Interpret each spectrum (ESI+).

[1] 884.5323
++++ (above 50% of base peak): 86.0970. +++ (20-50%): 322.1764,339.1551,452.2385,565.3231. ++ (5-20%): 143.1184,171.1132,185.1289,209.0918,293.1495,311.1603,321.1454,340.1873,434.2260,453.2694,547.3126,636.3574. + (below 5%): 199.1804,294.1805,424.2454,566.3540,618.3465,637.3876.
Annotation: Fragments with one fitting formula: 171.1132 C8H15N2O2+, 143.1184 C7H15N2O+, 86.0970 C5H12N+. RT 9.5 min.

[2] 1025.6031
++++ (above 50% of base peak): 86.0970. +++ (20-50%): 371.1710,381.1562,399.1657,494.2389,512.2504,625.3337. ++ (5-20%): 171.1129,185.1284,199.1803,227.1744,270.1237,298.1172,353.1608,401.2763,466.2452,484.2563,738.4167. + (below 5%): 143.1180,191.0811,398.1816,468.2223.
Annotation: Fragments with one fitting formula: 171.1129 C8H15N2O2+, 86.0970 C5H12N+. RT 9.5 min.

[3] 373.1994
++++ (above 50% of base peak): 373.1982 [C20H30NaO5+ precursor]. ++ (5-20%): 81.0705 [C6H9+],91.0546 [C7H7+],93.0702 [C7H9+],95.0495 [C6H7O+],95.0858 [C7H11+],105.0703 [C8H9+],107.0859 [C8H11+],109.0650 [C7H9O+],109.1016 [C8H13+],111.0806 [C7H11O+],119.0860 [C9H11+],121.1013 [C9H13+],123.0807 [C8H11O+],127.1120 [C8H15O+],131.0857 [C10H11+],133.1013 [C10H13+],135.0806 [C9H11O+],145.1013 [C11H13+],149.0965 [C10H13O+],157.1012 [C12H13+],159.0805 [C11H11O+],159.1164 [C12H15+],161.0964 [C11H13O+],163.1118 [C11H15O+],262.0804,269.2668,270.2708.
Annotation: Ion formula probably C20H30NaO5+. A better scan would help confirm this. Estimated probability 0.78. RT 9.6 min.

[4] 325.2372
++++ (above 50% of base peak): 79.0548 [C6H7+],81.0704 [C6H9+],93.0704 [C7H9+],121.1014 [C9H13+],135.1169 [C10H15+],149.1325 [C11H17+],215.1794 [C16H23+],233.1899 [C16H25O+]. +++ (20-50%): 85.0653 [C5H9O+],91.0547 [C7H7+],95.0860 [C7H11+],105.0702 [C8H9+],107.0859 [C8H11+],109.1016 [C8H13+],119.0857 [C9H11+],123.1171 [C9H15+],125.0963 [C8H13O+],131.0857 [C10H11+],133.1012 [C10H13+],145.1011 [C11H13+],147.1168 [C11H15+],159.1167 [C12H15+],173.1324 [C13H17+],205.1952 [C15H25+]. ++ (5-20%): 99.0809 [C6H11O+],117.0703 [C9H9+],149.0962 [C10H13O+],161.1324 [C12H17+].
Annotation: Likely the lipid MG 16:3 (C19H32O4, [M+H]+). Estimated probability 0.88. RT 9.6 min.

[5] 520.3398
++++ (above 50% of base peak): 184.0732 [C5H15NO4P+]. ++ (5-20%): 86.0969 [C5H12N+],124.9999 [C2H6O4P+],236.1491. + (below 5%): 144.1019.
Annotation: Likely the lipid LPC 18:2 (C26H50NO7P, [M+H]+). Estimated probability 0.81. RT 9.9 min.

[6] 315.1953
++++ (above 50% of base peak): 187.1116 [C13H15O+],297.2979,315.1949 [C20H27O3+ precursor]. +++ (20-50%): 91.0547 [C7H7+],93.0703 [C7H9+],95.0860 [C7H11+],105.0702 [C8H9+],131.0856 [C10H11+],133.1012 [C10H13+],143.0855 [C11H11+],297.1848 [C20H25O2+]. ++ (5-20%): 79.0548 [C6H7+],81.0704 [C6H9+],107.0857 [C8H11+],109.1014 [C8H13+],117.0700 [C9H9+],119.0856 [C9H11+],121.1015 [C9H13+],129.0699 [C10H9+],135.0805 [C9H11O+],145.1012 [C11H13+],155.0853 [C12H11+],157.1011 [C12H13+],171.1167 [C13H15+],189.0910 [C12H13O2+],199.1117 [C14H15O+],267.2872,269.1898 [C19H25O+].
Annotation: Composition C20H27O3+; not identified further. Estimated probability 1.00. RT 10.1 min.
Possible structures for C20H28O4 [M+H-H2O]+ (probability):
  0.06 CC(C)c1ccc2c(c1)C(OO)CC1C(C)(C(=O)O)CCCC21C
  0.04 CC(C)(O)c1ccc2c(c1)C(O)CC1C(C)(C(=O)O)CCCC21C
  0.90 none of these

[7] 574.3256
++++ (above 50% of base peak): 313.2733 [C19H37O3+]. ++ (5-20%): 81.0705 [C6H9+],83.0861 [C6H11+],85.1018 [C6H13+],95.0860 [C7H11+],97.1017 [C7H13+],109.1014 [C8H13+],123.1170 [C9H15+],239.2368 [C16H31O+],257.2472 [C16H33O2+],331.2843 [C19H39O4+]. + (below 5%): 137.1323,539.2890.
Annotation: A weak lead: SQMG 16:0, C25H48O11S, [M+NH4]+. Estimated probability 0.59. RT 10.2 min.

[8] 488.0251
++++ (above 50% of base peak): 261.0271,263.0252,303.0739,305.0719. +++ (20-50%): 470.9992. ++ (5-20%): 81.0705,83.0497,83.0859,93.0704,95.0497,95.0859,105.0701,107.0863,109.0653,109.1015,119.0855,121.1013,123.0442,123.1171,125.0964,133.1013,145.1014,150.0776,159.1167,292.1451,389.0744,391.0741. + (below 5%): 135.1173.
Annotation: Precursor loses NH3 to 470.9992. Fragments with one fitting formula: 159.1167 C12H15+, 150.0776 C6H8N5+, 145.1014 C11H13+, 133.1013 C10H13+, 125.0964 C8H13O+, 123.1171 C9H15+, 123.0442 C7H7O2+, 121.1013 C9H13+, 119.0855 C9H11+, 109.1015 C8H13+, 109.0653 C7H9O+, 107.0863 C8H11+, 105.0701 C8H9+, 95.0859 C7H11+, 95.0497 C6H7O+, 93.0704 C7H9+, 83.0859 C6H11+, 83.0497 C5H7O+, 81.0705 C6H9+. Ranked ion formulas (unconfirmed): C19H15NNaO11S+ (93% of fragment height); C16H19KNO12S+ (93% of fragment height). RT 10.3 min.

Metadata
Source given for the study: environmental samples
Instrument: Q Exactive
Preparation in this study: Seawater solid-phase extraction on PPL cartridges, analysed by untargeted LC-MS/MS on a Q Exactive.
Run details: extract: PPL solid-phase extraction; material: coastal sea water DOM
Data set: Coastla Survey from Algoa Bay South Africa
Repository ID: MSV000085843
